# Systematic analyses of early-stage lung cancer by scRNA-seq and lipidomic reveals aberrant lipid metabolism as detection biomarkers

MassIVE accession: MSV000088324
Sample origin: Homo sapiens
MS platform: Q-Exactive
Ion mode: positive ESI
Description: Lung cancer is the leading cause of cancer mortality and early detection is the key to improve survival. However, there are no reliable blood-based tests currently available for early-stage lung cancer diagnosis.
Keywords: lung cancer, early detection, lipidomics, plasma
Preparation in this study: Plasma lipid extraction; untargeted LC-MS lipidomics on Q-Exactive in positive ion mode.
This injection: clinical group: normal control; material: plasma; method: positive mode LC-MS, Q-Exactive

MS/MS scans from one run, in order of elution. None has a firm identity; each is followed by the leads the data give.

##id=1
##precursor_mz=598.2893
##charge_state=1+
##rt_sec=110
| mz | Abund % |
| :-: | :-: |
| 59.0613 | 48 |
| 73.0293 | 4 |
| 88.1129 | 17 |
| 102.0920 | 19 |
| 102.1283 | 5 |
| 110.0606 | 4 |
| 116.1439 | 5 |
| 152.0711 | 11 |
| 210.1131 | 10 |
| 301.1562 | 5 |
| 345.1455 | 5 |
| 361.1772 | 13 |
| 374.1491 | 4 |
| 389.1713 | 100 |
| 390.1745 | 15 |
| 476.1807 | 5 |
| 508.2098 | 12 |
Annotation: Tentative composition C33H41N3NaO6+. Another ion of the same compound would help confirm this.
Peaks:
  508.2098 = C30H31NNaO5+ loss of C3H10N2O
  210.1131 = C11H16NO3+
  152.0711 = C8H10NO2+
  116.1439 = C7H18N+
  110.0606 = C6H8NO+
  102.1283 = C6H16N+
  102.0920 = C5H12NO+
  88.1129 = C5H14N+
  73.0293 = C3H5O2+
  59.0613 = C2H7N2+

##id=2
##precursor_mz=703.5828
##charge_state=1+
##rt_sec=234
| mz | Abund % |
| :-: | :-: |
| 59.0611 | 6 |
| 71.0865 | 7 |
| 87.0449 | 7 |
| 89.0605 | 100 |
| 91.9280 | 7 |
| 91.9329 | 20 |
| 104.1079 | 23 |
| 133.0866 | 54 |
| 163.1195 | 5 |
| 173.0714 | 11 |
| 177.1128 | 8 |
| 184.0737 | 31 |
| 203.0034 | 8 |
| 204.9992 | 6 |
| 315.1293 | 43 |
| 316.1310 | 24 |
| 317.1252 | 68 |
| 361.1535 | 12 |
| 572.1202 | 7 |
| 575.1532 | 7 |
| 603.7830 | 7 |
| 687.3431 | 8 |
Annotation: Small ions: 104.1079 C5H14NO+, 89.0605 C4H9O2+, 87.0449 C4H7O2+, 71.0865 C5H11+, 59.0611 C2H7N2+. Possible markers: 104.1079 (choline), 89.0605 (polyethylene glycol unit).

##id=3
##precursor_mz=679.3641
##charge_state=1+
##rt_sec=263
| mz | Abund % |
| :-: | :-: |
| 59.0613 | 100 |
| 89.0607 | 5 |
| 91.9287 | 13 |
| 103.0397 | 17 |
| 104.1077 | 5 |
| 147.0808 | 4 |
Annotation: Small ions: 103.0397 C4H7O3+, 59.0613 C2H7N2+.

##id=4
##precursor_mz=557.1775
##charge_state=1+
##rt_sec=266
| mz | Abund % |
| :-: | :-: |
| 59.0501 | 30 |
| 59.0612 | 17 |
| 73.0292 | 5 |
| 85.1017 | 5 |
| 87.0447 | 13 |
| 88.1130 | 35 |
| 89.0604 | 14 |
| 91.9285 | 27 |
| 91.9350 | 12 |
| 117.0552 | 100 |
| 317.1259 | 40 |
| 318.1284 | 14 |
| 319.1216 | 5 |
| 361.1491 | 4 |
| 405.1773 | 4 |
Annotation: Small ions: 117.0552 C5H9O3+, 89.0604 C4H9O2+, 88.1130 C5H14N+, 87.0447 C4H7O2+, 85.1017 C6H13+, 59.0612 C2H7N2+, 59.0501 C3H7O+.

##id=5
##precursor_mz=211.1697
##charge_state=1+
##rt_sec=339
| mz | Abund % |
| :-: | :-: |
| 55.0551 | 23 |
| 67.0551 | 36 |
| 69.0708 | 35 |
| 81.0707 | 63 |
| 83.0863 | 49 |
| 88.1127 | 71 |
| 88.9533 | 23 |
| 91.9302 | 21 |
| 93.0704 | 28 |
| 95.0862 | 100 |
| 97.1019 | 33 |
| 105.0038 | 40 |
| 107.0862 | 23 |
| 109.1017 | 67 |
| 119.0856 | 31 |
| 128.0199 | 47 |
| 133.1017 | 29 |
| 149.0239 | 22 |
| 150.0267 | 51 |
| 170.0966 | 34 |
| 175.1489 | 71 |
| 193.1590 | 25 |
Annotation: Tentatively the lipid FA 13:1;O (C13H24O3, [M+H-H2O]+).
Peaks:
  193.1590 = C13H21O+ loss of H2O
  175.1489 = C13H19+ loss of 2 H2O
  133.1017 = C10H13+ loss of C3H10O2
  109.1017 = C8H13+
  107.0862 = C8H11+
  97.1019 = C7H13+
  95.0862 = C7H11+
  93.0704 = C7H9+
  83.0863 = C6H11+
  81.0707 = C6H9+
  69.0708 = C5H9+
  67.0551 = C5H7+
  55.0551 = C4H7+

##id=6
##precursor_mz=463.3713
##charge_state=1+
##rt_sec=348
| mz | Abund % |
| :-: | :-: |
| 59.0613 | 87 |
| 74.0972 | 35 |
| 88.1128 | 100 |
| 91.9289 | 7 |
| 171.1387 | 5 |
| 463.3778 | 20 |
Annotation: Small ions: 88.1128 C5H14N+, 74.0972 C4H12N+, 59.0613 C2H7N2+. Tentative formulas, best first: C28H51N2OS+, score 0.18; C31H47N2O+, score 0.10.

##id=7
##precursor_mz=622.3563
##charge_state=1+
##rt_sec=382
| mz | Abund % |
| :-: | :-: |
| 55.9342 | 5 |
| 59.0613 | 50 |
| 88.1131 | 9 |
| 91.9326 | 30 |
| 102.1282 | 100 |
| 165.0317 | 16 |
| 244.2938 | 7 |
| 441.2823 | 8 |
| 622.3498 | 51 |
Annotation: Small ions: 102.1282 C6H16N+, 88.1131 C5H14N+, 59.0613 C2H7N2+.

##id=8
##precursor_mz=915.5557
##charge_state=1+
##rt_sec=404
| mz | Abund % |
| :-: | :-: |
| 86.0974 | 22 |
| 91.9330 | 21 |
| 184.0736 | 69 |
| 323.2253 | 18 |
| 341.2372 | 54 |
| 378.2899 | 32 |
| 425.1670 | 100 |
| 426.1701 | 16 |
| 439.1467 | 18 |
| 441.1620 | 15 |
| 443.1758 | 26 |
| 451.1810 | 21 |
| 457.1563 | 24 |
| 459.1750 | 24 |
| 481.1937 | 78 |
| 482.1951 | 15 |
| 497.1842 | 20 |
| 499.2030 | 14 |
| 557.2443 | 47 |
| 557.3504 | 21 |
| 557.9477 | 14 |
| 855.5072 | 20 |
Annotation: Small ions: 86.0974 C5H12N+.

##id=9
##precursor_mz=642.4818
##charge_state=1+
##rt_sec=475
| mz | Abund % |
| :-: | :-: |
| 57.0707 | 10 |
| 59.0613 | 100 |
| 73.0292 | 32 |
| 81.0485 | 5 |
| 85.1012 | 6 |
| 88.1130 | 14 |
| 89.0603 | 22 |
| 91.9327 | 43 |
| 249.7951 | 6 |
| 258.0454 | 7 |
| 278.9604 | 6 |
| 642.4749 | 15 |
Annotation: Small ions: 89.0603 C4H9O2+, 88.1130 C5H14N+, 85.1012 C6H13+, 73.0292 C3H5O2+, 59.0613 C2H7N2+, 57.0707 C4H9+. Possible markers: 89.0603 (polyethylene glycol unit).

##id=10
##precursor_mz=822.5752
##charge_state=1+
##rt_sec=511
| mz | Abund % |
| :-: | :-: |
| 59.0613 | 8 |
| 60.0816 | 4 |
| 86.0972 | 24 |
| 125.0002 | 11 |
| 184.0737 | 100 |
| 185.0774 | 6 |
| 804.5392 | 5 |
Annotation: Small ions: 86.0972 C5H12N+, 59.0613 C2H7N2+.

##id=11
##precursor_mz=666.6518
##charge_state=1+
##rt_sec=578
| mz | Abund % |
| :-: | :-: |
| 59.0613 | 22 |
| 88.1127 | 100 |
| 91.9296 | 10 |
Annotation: Small ions: 88.1127 C5H14N+, 59.0613 C2H7N2+. Tentative formulas, best first: C46H84NO+, score 0.21.

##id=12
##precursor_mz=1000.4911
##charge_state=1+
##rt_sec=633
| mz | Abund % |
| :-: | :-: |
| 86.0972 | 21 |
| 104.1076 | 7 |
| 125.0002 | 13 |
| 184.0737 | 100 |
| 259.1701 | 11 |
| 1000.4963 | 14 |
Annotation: Small ions: 104.1076 C5H14NO+, 86.0972 C5H12N+.

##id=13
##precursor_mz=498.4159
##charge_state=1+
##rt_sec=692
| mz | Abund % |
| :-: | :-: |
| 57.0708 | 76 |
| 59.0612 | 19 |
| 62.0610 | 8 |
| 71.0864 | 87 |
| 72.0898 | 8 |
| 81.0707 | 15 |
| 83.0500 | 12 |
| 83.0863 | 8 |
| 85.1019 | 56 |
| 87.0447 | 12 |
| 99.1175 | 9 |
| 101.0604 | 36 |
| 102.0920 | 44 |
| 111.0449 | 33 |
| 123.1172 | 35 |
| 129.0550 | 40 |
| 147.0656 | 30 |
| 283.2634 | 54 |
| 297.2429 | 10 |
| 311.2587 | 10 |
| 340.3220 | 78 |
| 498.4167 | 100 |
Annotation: Tentative composition C29H56NO5+. Another ion of the same compound would help confirm this.
Peaks:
  498.4167 = precursor
  340.3220 = C21H42NO2+
  311.2587 = C19H35O3+
  297.2429 = C18H33O3+
  283.2634 = C18H35O2+
  147.0656 = C6H11O4+
  129.0550 = C6H9O3+
  123.1172 = C9H15+
  111.0449 = C6H7O2+
  102.0920 = C5H12NO+
  101.0604 = C5H9O2+
  99.1175 = C7H15+
  87.0447 = C4H7O2+
  85.1019 = C6H13+
  83.0863 = C6H11+
  83.0500 = C5H7O+
  81.0707 = C6H9+
  71.0864 = C5H11+
  62.0610 = C2H8NO+
  57.0708 = C4H9+

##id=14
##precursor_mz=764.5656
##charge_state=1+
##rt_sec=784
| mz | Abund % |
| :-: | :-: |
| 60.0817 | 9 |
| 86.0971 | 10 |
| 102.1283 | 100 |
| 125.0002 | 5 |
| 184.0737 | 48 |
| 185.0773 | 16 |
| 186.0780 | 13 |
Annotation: Small ions: 102.1283 C6H16N+, 86.0971 C5H12N+, 60.0817 C3H10N+.

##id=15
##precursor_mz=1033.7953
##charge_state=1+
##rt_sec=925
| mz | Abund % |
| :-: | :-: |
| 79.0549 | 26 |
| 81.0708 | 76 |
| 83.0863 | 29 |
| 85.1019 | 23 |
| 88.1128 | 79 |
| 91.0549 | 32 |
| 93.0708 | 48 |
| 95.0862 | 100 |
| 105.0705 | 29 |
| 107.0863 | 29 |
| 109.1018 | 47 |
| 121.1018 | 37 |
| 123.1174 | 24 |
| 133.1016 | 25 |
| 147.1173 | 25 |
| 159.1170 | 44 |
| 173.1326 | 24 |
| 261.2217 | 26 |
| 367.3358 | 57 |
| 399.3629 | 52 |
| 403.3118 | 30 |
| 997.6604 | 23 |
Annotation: Tentative composition C67H105N2O6+. Another ion of the same compound would help confirm this.
Peaks:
  403.3118 = C28H39N2+
  261.2217 = C18H29O+
  173.1326 = C13H17+
  159.1170 = C12H15+
  147.1173 = C11H15+
  133.1016 = C10H13+
  123.1174 = C9H15+
  121.1018 = C9H13+
  109.1018 = C8H13+
  107.0863 = C8H11+
  105.0705 = C8H9+
  95.0862 = C7H11+
  93.0708 = C7H9+
  91.0549 = C7H7+
  88.1128 = C5H14N+
  85.1019 = C6H13+
  83.0863 = C6H11+
  81.0708 = C6H9+
  79.0549 = C6H7+

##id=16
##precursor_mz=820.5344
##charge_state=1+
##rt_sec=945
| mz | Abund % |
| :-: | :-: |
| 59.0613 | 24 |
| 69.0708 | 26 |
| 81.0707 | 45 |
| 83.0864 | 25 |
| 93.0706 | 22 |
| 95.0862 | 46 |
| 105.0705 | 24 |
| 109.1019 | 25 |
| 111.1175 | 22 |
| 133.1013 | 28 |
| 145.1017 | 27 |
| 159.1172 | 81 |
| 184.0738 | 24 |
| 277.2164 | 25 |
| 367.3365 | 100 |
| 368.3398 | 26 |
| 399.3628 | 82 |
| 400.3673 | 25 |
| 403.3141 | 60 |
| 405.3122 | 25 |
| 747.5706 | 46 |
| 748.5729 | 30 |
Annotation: Small ions: 145.1017 C11H13+, 111.1175 C8H15+, 109.1019 C8H13+, 105.0705 C8H9+, 95.0862 C7H11+, 93.0706 C7H9+, 83.0864 C6H11+, 81.0707 C6H9+, 69.0708 C5H9+, 59.0613 C2H7N2+.

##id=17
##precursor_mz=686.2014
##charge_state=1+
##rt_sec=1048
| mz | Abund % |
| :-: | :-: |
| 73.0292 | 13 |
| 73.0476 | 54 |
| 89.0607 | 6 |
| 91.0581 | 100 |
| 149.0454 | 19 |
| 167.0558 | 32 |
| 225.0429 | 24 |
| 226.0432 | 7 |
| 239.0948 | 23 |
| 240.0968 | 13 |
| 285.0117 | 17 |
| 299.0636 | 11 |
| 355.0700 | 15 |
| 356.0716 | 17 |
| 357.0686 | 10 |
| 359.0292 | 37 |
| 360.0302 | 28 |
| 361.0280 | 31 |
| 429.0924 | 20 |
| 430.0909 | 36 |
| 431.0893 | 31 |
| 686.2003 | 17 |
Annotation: Reads as siloxane background ion.

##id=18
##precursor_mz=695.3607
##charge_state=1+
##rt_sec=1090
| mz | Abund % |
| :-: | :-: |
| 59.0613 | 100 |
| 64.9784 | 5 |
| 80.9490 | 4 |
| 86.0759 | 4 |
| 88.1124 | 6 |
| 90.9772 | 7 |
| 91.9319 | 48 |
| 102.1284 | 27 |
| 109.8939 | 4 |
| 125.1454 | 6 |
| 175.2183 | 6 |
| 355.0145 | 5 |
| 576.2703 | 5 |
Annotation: Small ions: 102.1284 C6H16N+, 88.1124 C5H14N+, 59.0613 C2H7N2+.
